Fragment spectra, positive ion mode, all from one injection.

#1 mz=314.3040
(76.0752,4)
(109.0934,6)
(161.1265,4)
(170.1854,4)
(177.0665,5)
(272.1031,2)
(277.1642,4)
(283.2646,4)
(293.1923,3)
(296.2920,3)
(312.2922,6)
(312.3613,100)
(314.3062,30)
Ion formula probably C19H40NO2+. Observed at 7.2 min.

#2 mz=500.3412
(133.0838,3)
(171.1372,100) = C10H19O2+
(172.1440,9)
(173.1437,2)
(283.1462,2)
(483.3159,48) = C23H47O10+ (NH3 lost)
(484.3217,11)
(485.3259,2)
(500.3420,13) = C23H50NO10+ precursor
Ion formula probably C23H50NO10+. Observed at 4.6 min.

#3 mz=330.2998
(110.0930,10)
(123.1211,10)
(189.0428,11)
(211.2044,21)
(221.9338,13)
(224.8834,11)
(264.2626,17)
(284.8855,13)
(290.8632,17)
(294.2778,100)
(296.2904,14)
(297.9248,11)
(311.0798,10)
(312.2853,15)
Ion formula probably C19H40NO3+. Observed at 5.1 min.

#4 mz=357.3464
(130.0490,8)
(185.9058,4)
(258.8867,5)
(262.9205,5)
(264.2431,5)
(267.7816,5)
(275.1408,4)
(275.9376,5)
(296.2952,100) = C19H38NO+ (C2H7NO lost)
(297.2964,33)
(338.2166,4)
(348.9023,5)
(355.2734,7)
(357.3458,86) = C21H45N2O2+ precursor
Tentatively 3-(hexadecanoylamino)-N,N-dimethylpropan-1-amine oxide, CCCCCCCCCCCCCCCC(=O)NCCC[N+](C)(C)[O-] or a related isomer (C21H44N2O2, [M+H]+). A better scan would help confirm this. Observed at 5.8 min.
Chance of each structure for C21H44N2O2 [M+H]+: 0.57 3-(hexadecanoylamino)-N,N-dimethylpropan-1-amine oxide, CCCCCCCCCCCCCCCC(=O)NCCC[N+](C)(C)[O-]; 0.43 none of these

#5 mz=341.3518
(143.0958,5)
(247.1982,2)
(287.8602,3)
(296.2959,33) = C19H38NO+ (C2H7N lost)
(297.2982,4)
(297.3407,3)
(298.2916,3)
(302.9494,3)
(315.1984,3)
(319.0175,3)
(325.1611,3)
(327.2022,4)
(339.2756,3)
(341.3542,100) = C21H45N2O+ precursor
C21H45N2O+; most likely C21H44N2O as [M+H]+. No structure assigned. Likely class: Fatty Acyls. A better scan would help confirm this. Observed at 6.0 min.
Chance of each structure for C21H44N2O [M+H]+: 0.40 N-[3-(dimethylamino)propyl]hexadecanamide, CCCCCCCCCCCCCCCC(=O)NCCCN(C)C; 0.05 N-[2-(dimethylamino)ethyl]heptadecanamide, CCCCCCCCCCCCCCCCC(=O)NCCN(C)C; 0.55 none of these

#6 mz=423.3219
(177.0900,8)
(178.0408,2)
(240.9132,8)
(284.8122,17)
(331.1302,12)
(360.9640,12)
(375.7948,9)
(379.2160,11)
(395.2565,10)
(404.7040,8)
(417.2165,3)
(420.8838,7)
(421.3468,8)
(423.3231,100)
Ion formula probably C27H44NaO2+. Another ion of the same compound would help confirm this. Observed at 8.2 min.

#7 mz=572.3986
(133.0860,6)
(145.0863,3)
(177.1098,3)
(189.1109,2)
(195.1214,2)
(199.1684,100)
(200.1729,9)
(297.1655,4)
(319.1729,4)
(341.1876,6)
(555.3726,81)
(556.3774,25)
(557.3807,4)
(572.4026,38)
Precursor loses NH3 to 555.3726. Observed at 5.3 min.

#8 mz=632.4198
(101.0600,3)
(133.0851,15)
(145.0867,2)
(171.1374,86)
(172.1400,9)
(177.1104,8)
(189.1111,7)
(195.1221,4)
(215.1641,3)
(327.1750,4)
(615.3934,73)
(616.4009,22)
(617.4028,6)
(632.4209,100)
Formula candidates: C33H62NO8S+ 0.36; C36H58NO8+ 0.26. Precursor loses NH3 to 615.3934. Observed at 4.7 min.

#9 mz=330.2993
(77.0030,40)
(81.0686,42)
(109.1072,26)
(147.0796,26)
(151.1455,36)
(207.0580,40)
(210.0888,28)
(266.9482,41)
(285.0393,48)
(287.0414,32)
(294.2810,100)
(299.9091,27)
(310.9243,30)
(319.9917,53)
Ion formula probably C19H40NO3+. A better scan would help confirm this. Much of the strong signal is not assigned to this ion. Observed at 5.0 min.

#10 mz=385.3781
(171.1387,13) = C10H19O2+
(172.1463,4)
(183.1258,4)
(184.0671,5)
(231.0991,4)
(267.1330,4)
(303.1882,5)
(324.3254,100) = C21H42NO+ (C2H7NO lost)
(325.2418,4)
(325.3312,23)
(326.3359,6)
(383.2157,15)
(383.7204,14)
(385.3762,79) = C23H49N2O2+ precursor
C23H49N2O2+; most likely C23H48N2O2 as [M+H]+. No structure assigned. A better scan would help confirm this. Observed at 6.5 min.
Chance of each structure for C23H48N2O2 [M+H]+: 0.31 N,N-dimethyl-3-(octadecanoylamino)propan-1-amine oxide, CCCCCCCCCCCCCCCCCC(=O)NCCC[N+](C)(C)[O-]; 0.69 none of these

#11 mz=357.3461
(117.0447,3)
(119.0883,3)
(262.9181,5)
(273.8755,3)
(296.2953,100) = C19H38NO+ (C2H7NO lost)
(297.2965,29)
(298.3013,7)
(301.8987,5)
(312.3654,4)
(317.8611,5)
(322.2624,4)
(331.2028,4)
(355.1649,4)
(357.3482,91) = C21H45N2O2+ precursor
C21H45N2O2+; most likely C21H44N2O2 as [M+H]+. No structure assigned. A better scan would help confirm this. Observed at 5.9 min.
Chance of each structure for C21H44N2O2 [M+H]+: 0.35 3-(hexadecanoylamino)-N,N-dimethylpropan-1-amine oxide, CCCCCCCCCCCCCCCC(=O)NCCC[N+](C)(C)[O-]; 0.65 none of these

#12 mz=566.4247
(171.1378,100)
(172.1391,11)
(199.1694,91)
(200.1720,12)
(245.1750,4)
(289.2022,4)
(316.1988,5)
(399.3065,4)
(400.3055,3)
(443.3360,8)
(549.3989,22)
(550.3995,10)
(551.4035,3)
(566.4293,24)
Precursor loses NH3 to 549.3989. Observed at 7.4 min.

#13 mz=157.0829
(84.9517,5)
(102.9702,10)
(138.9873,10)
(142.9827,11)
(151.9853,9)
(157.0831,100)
Likely inorganic or metal-containing ion. A better scan would help confirm this. Observed at 5.8 min.

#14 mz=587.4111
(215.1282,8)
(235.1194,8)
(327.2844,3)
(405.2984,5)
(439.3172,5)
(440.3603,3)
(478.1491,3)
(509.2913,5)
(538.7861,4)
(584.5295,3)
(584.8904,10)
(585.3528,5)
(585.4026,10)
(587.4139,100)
The ion is C30H60NaO9+. Another ion of the same compound would help confirm this. Observed at 7.5 min.

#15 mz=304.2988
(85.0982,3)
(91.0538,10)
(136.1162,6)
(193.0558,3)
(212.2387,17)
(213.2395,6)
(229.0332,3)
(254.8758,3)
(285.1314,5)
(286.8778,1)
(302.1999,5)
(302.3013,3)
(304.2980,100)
The ion is C21H38N+. Observed at 5.7 min.

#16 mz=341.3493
(157.0804,4)
(159.0798,8)
(163.0813,6)
(219.2135,11)
(270.9249,6)
(296.2942,46) = C19H38NO+ (C2H7N lost)
(297.2456,9)
(297.3008,19)
(330.0803,8)
(339.2970,10)
(341.3521,100) = C21H45N2O+ precursor
C21H45N2O+; most likely C21H44N2O as [M+H]+. No structure assigned. Likely class: Fatty Acyls. A better scan would help confirm this. Observed at 6.0 min.
Chance of each structure for C21H44N2O [M+H]+: 0.36 N-[3-(dimethylamino)propyl]hexadecanamide, CCCCCCCCCCCCCCCC(=O)NCCCN(C)C; 0.04 N-[2-(dimethylamino)ethyl]heptadecanamide, CCCCCCCCCCCCCCCCC(=O)NCCN(C)C; 0.60 none of these

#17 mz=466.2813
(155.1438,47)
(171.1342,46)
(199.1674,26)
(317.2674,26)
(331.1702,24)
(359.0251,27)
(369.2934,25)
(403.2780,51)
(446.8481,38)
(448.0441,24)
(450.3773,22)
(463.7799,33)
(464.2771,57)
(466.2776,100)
Ion formula probably C20H45NNaO7S+. Another ion of the same compound would help confirm this. Observed at 7.1 min.

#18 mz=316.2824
(88.0748,7) = C4H10NO+
(106.0858,100) = C4H12NO2+
(107.0884,4)
(138.1022,6)
(151.1178,7)
(245.8664,5)
(253.9780,5)
(254.2502,5) = C16H32NO+ (C2H6O2 lost)
(255.2331,25) = C16H31O2+ (C2H7NO lost)
(256.2358,6)
(298.2737,9) = C18H36NO2+ (H2O lost)
(298.8792,6)
(314.3644,4)
(316.2837,91) = C18H38NO3+ precursor
Likely N,N-bis(2-hydroxyethyl)tetradecanamide, CCCCCCCCCCCCCC(=O)N(CCO)CCO or a close isomer (C18H37NO3, [M+H]+). Likely class: Fatty Acyls. Observed at 5.9 min.
Chance of each structure for C18H37NO3 [M+H]+: 0.71 N,N-bis(2-hydroxyethyl)tetradecanamide, CCCCCCCCCCCCCC(=O)N(CCO)CCO; 0.29 none of these

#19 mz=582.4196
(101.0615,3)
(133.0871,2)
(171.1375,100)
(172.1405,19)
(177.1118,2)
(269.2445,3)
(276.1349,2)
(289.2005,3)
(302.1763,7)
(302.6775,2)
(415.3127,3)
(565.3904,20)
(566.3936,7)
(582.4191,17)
Precursor loses NH3 to 565.3904. Observed at 6.9 min.

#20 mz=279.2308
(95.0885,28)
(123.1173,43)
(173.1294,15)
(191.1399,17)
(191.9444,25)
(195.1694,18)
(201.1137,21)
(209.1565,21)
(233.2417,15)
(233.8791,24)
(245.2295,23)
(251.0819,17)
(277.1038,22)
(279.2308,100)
Ion formula probably C18H31O2+. A better scan would help confirm this. Much of the strong signal is not assigned to this ion. Observed at 5.9 min.

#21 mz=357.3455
(148.0590,4)
(260.9019,2)
(272.9290,4)
(296.2944,100) = C19H38NO+ (C2H7NO lost)
(297.2983,22)
(298.3006,7)
(331.2195,2)
(338.9027,2)
(340.2484,2)
(350.7016,2)
(355.1563,4)
(357.3467,62) = C21H45N2O2+ precursor
C21H45N2O2+; most likely C21H44N2O2 as [M+H]+. No structure assigned. A better scan would help confirm this. Observed at 5.8 min.
Chance of each structure for C21H44N2O2 [M+H]+: 0.39 3-(hexadecanoylamino)-N,N-dimethylpropan-1-amine oxide, CCCCCCCCCCCCCCCC(=O)NCCC[N+](C)(C)[O-]; 0.61 none of these

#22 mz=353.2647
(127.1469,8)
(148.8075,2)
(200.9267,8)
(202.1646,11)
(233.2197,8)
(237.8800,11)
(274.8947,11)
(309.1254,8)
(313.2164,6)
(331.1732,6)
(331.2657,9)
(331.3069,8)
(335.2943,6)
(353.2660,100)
The ion is C19H38NaO4+. Another ion of the same compound would help confirm this. Observed at 7.2 min.

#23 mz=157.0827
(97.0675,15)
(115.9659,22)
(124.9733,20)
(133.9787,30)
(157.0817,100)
Likely inorganic or metal-containing ion. A better scan would help confirm this. Observed at 6.2 min.

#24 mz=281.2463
(83.0865,32) = C6H11+
(97.1007,39) = C7H13+
(125.1302,18)
(137.1341,14) = C10H17+
(151.1470,12) = C11H19+
(163.1482,17) = C12H19+
(167.1408,14)
(179.1797,15) = C13H23+
(185.1569,14)
(193.1583,12) = C13H21O+ (C5H12O lost)
(245.2258,70) = C18H29+ (2 H2O lost)
(263.2354,100) = C18H31O+ (H2O lost)
(264.2409,24)
(281.2456,34) = C18H33O2+ precursor
C18H33O2+; most likely C18H32O2 as [M+H]+. No structure assigned. Likely class: Fatty Acyls. Observed at 6.1 min.

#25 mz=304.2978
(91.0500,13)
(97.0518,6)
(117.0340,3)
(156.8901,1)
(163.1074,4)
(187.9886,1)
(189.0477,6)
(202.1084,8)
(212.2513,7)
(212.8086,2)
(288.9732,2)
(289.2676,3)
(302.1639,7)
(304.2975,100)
Ion formula probably C21H38N+. A better scan would help confirm this. Observed at 5.7 min.

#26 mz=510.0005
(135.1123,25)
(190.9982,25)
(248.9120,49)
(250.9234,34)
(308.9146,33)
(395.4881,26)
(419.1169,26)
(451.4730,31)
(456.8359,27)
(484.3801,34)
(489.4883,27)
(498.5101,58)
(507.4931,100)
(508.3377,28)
No annotation. Observed at 5.9 min.

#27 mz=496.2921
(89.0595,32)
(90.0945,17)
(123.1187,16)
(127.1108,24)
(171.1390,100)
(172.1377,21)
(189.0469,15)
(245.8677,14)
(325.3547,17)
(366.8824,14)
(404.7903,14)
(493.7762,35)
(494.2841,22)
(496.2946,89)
By mass alone: 123.1187 C9H15+, 89.0595 C4H9O2+. Possible markers: 89.0595 (polyethylene glycol unit). Observed at 6.3 min.

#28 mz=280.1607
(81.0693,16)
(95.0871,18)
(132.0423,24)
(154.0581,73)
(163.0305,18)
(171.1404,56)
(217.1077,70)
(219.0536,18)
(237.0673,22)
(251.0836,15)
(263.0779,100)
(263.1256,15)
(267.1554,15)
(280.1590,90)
By mass alone: 95.0871 C7H11+. Observed at 6.9 min.

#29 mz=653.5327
(245.2283,8) = C18H29+
(261.2204,11) = C18H29O+
(263.2350,15) = C18H31O+
(335.2577,8) = C21H35O3+
(337.2731,100) = C21H37O3+
(338.2774,19)
(339.2907,12) = C21H39O3+
(355.2882,7) = C21H39O4+
(599.5022,35) = C39H67O4+ (3 H2O lost)
(600.5045,13)
(617.5140,87) = C39H69O5+ (2 H2O lost)
(618.5164,38)
(635.5262,10) = C39H71O6+ (H2O lost)
(636.5348,7)
C39H73O7+; most likely C39H72O7 as [M+H]+. No structure assigned. Observed at 8.3 min.

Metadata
Organism or sample type: Homo sapiens
Instrument: maXis
Study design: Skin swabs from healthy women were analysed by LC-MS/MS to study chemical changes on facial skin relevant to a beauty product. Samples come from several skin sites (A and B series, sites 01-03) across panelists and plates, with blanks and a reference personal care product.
Sample metadata: material: facial skin swab; extract: ethanol-water 1:1; clinical group: healthy; method: C18 reverse phase, ESI positive, maXis
Project: Shiseido skin samples
Accession: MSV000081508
